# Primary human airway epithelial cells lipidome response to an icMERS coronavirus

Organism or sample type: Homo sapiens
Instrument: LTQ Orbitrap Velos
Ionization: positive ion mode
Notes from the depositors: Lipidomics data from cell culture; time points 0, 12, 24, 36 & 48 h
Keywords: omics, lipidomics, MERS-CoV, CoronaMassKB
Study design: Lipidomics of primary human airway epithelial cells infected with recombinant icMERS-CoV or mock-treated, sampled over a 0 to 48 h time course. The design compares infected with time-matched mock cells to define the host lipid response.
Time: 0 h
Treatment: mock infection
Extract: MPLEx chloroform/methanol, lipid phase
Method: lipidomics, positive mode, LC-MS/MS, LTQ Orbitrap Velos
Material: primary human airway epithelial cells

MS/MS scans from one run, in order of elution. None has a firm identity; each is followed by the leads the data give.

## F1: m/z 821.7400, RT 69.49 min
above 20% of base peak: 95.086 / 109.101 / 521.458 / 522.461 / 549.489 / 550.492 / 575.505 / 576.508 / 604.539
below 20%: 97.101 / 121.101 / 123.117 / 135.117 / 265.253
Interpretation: Tentative composition C51H98NO6+. What was isolated is the M+1 isotope of that ion. (p = 0.57)

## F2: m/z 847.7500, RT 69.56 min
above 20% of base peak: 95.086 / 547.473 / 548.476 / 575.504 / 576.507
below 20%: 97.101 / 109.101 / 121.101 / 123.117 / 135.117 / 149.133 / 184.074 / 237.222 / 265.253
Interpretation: Fragments with one fitting formula: 135.117 C10H15+, 121.101 C9H13+, 109.101 C8H13+, 97.101 C7H13+, 95.086 C7H11+. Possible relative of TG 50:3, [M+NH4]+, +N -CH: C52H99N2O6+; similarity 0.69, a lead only.

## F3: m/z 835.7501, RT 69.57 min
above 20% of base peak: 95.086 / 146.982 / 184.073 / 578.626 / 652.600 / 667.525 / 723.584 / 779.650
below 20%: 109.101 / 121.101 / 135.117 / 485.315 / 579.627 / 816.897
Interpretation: Fragments with one fitting formula: 135.117 C10H15+, 121.101 C9H13+, 109.101 C8H13+, 95.086 C7H11+.
